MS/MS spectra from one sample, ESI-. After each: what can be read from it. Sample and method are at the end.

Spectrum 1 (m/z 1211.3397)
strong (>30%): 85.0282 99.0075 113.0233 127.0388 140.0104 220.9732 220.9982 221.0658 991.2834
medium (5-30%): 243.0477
Unknown. The spectrum may be mixed. Eluted at 300 s. CE 40.

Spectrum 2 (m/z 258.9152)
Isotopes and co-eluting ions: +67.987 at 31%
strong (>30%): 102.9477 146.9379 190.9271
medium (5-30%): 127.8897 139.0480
Reads as inorganic or metal-containing ion. Eluted at 300 s. CE 40.

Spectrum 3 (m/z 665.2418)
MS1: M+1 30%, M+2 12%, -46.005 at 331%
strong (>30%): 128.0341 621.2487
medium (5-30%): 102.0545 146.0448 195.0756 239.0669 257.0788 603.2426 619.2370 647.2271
Precursor loses CO2 to 621.2487, CH2O2 to 619.2370. Tentative formulas, best first: C27H41N2O17-, score 0.29. Eluted at 302 s. CE 40.

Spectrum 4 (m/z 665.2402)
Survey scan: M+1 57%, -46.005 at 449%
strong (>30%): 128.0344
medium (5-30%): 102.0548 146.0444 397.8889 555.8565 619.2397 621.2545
Not annotated. Eluted at 304 s. CE 40.

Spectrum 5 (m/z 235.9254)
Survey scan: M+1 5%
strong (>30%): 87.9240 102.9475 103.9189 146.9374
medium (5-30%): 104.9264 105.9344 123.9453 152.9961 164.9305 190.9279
Reads as inorganic or metal-containing ion. Eluted at 305 s. CE 40.

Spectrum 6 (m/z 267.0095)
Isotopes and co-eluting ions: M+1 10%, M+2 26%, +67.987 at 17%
strong (>30%): 99.0041 [C5HF2-] 119.0103 [C5H2F3-] 139.0169 142.9937 149.0924 163.0001 [C6H2F3O2-] 183.0064 198.9809 [C6F5O2- loss of CH5FO2] 203.0141 [C6H4F5O2- loss of CHFO2] 267.0109 [C7H5F6O4- (precursor)]
Ion formula probably C7H5F6O4-. Eluted at 306 s. CE 40.
Chance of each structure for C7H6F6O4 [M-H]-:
- 0.20 2,2,3,3,4,4-hexafluoroheptanedioic acid, O=C(O)CCC(F)(F)C(F)(F)C(F)(F)C(=O)O
- 0.80 other

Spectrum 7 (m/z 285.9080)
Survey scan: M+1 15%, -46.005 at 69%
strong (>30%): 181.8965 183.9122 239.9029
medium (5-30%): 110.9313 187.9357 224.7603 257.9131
Reads as inorganic or metal-containing ion. Eluted at 306 s. CE 40.

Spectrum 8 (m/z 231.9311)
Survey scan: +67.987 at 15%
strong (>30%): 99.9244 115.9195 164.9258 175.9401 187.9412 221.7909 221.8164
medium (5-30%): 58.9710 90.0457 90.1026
Reads as inorganic or metal-containing ion. Eluted at 306 s. CE 40.

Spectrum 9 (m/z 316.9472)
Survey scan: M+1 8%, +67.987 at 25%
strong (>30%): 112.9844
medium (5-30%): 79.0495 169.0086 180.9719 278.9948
Reads as inorganic or metal-containing ion. Eluted at 307 s. CE 40.

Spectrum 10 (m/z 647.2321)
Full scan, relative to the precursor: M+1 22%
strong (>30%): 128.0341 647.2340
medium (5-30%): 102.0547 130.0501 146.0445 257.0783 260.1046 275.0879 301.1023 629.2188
No annotation. Eluted at 307 s. CE 40.

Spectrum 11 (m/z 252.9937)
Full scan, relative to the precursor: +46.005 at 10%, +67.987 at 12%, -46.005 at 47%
strong (>30%): 104.9945 [C4F3-] 116.9275 120.9895 [C4F3O-] 125.0018 145.0072 [C4H2F5-] 148.9855 162.9996 [C6H2F3O2- loss of HF3O2] 168.9920 206.9907 252.9926 [C6H3F6O4- (precursor)]
Ion formula probably C6H3F6O4-. Eluted at 307 s. CE 40.

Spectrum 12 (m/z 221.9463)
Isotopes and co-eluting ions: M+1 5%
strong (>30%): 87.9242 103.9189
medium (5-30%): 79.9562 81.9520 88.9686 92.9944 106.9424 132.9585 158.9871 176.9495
Reads as inorganic or metal-containing ion. Eluted at 307 s. CE 40.

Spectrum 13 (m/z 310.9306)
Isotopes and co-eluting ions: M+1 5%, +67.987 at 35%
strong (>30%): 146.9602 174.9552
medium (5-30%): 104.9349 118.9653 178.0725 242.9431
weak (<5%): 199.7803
Reads as inorganic or metal-containing ion. Eluted at 308 s. CE 40.

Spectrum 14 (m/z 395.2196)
strong (>30%): 78.9578 [O3P-] 227.2009 [C14H27O2-]
medium (5-30%): 133.0612 134.0461 190.9280 218.9867 224.7590 224.7808 256.0646 395.2253
Ion C18H36O7P-, likely [M-H]- of C18H37O7P; structure open. This scan alone may not settle the call. The spectrum may be mixed. Eluted at 308 s. CE 40.
Chance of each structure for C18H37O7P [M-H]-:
- 0.12 CCCCCCCCCCCCCC(=O)OCC(O)COP(=O)(O)OC (in silico)
- 0.05 (2-methoxy-3-phosphonooxypropyl) tetradecanoate, CCCCCCCCCCCCCC(=O)OCC(COP(=O)(O)O)OC
- 0.04 CCCCCCCCCCCCCC(=O)OC(CO)COP(=O)(O)OC (in silico)
- 0.79 other

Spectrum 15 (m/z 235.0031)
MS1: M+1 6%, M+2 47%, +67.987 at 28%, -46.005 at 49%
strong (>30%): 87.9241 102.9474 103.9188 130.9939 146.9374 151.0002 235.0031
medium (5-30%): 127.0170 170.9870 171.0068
Reads as inorganic or metal-containing ion. Eluted at 308 s. CE 40.

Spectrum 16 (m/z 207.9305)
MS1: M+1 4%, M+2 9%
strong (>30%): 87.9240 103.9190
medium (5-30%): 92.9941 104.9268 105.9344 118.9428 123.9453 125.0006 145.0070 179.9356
Reads as inorganic or metal-containing ion. Eluted at 308 s. CE 40.

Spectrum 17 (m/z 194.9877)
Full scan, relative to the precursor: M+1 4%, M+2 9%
strong (>30%): 130.9913 [C3F5- loss of CHFO2]
medium (5-30%): 194.9892 [C4HF6O2- (precursor)]
weak (<5%): 92.9278 96.9591 126.9992 127.0139 131.0189 154.9928 175.0002 176.8947
Ion formula probably C4HF6O2-. Eluted at 308 s. CE 40.
Chance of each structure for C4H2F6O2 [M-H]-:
- 0.28 3,3,3-trifluoro-2-(trifluoromethyl)propanoic acid, O=C(O)C(C(F)(F)F)C(F)(F)F
- 0.72 other

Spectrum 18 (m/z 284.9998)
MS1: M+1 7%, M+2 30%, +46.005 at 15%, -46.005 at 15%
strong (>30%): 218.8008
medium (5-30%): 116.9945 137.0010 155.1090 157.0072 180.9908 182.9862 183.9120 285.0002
Ion formula C7H4F7O4-; adduct and structure open. This scan alone may not settle the call. Much of the strong signal is not assigned to this ion. Eluted at 308 s. CE 40.

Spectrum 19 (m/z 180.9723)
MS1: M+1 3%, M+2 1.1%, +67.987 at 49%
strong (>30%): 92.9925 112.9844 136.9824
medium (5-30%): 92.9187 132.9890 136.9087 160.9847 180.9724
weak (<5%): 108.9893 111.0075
Reads as inorganic or metal-containing ion. Eluted at 309 s. CE 40.

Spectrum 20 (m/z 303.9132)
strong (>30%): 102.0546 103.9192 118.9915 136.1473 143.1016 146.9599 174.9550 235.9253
Reads as inorganic or metal-containing ion. This scan alone may not settle the call. The spectrum may be mixed. Eluted at 309 s. CE 40.

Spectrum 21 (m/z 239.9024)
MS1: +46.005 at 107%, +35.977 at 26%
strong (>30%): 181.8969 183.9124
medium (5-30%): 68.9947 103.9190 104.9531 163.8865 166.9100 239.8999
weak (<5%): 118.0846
Reads as inorganic or metal-containing ion. Eluted at 310 s. CE 40.

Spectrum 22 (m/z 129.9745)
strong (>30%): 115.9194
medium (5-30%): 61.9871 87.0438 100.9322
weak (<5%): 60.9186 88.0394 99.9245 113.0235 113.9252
Reads as inorganic or metal-containing ion. The spectrum may be mixed. Eluted at 311 s. CE 40.

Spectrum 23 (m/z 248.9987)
strong (>30%): 112.9843 [C2F3O2-]
medium (5-30%): 145.0096 180.9714 248.9985 [C7H3F6O3- (precursor)]
weak (<5%): 116.9951 118.9939 135.0301 180.9899 208.9859 228.9912
Ion formula probably C7H3F6O3-. This ion alone may not settle the call. The spectrum may be mixed. Eluted at 311 s. CE 40.

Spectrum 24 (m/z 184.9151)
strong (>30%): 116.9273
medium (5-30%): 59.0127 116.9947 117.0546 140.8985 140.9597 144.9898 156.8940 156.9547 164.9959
No annotation. The spectrum may be mixed. Eluted at 312 s. CE 40.

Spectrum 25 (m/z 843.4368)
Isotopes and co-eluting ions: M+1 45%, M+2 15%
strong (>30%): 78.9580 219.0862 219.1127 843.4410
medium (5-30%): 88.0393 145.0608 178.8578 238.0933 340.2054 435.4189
Unassigned. Eluted at 314 s. CE 40.

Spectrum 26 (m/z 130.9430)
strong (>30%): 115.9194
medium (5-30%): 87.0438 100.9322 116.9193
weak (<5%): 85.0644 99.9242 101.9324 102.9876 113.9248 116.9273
Reads as inorganic or metal-containing ion. The spectrum may be mixed. Eluted at 314 s. CE 40.

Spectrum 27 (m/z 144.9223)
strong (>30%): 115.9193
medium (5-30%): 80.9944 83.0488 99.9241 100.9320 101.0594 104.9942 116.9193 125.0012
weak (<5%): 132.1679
Reads as iron adduct ion (FeC2HO4-). The spectrum may be mixed. Eluted at 314 s. CE 40.

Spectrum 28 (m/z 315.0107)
strong (>30%): 98.1199 116.9949 [C5F3-] 147.0045 [C6H2F3O-] 182.9872 192.9915 281.7209 315.0117 [C8H6F7O5- (precursor)]
Ion formula probably C8H6F7O5-. This ion alone may not settle the call. The spectrum may be mixed. Eluted at 315 s. CE 40.

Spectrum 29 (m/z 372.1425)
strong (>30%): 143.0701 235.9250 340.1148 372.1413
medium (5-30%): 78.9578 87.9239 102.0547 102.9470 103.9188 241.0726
Precursor loses CH4O to 340.1148. The spectrum may be mixed. Eluted at 315 s. CE 40.

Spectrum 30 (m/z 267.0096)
strong (>30%): 84.0442 96.9589 99.0040 [C5HF2-] 116.9949 [C5F3-] 119.0105 [C5H2F3-] 142.9939 163.0009 164.9964 183.0069 267.0123
Ion formula probably C7H5F6O4-. The spectrum may be mixed. Eluted at 316 s. CE 40.

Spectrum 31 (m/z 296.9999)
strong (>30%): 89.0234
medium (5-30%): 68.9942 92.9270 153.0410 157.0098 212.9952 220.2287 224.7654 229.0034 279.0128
Ion formula probably C8H4F7O4-. This ion alone may not settle the call. The spectrum may be mixed. Eluted at 316 s. CE 40.

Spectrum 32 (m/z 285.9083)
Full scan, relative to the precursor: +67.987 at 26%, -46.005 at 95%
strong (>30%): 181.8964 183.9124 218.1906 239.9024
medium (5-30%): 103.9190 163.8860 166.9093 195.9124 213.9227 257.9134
Reads as inorganic or metal-containing ion. Eluted at 316 s. CE 40.

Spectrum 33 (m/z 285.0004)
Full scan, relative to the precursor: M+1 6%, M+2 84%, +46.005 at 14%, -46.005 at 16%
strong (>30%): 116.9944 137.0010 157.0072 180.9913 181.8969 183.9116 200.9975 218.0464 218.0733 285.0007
Ion formula probably C7H4F7O4-. This scan alone may not settle the call. Much of the strong signal is not assigned to this ion. Eluted at 317 s. CE 40.

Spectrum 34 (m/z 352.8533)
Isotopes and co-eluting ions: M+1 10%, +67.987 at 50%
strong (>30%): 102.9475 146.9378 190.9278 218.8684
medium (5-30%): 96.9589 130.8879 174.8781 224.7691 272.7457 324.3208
Reads as inorganic or metal-containing ion. Eluted at 317 s. CE 40.

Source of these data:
Organism: Edwardsiella tarda
Mass spectrometer: Agilent 6470A
Medium: M9 minimal medium
Strain: ATCC 15947
Material: Bacterial cells
Time: 5 h
Treatment: control (no arginine)
Sample metadata: chromatography: Normal phase; Agilent ZORBAX Eclipse Plus C18 (100 x 2.1 mm, 3.5 µm)
Dataset: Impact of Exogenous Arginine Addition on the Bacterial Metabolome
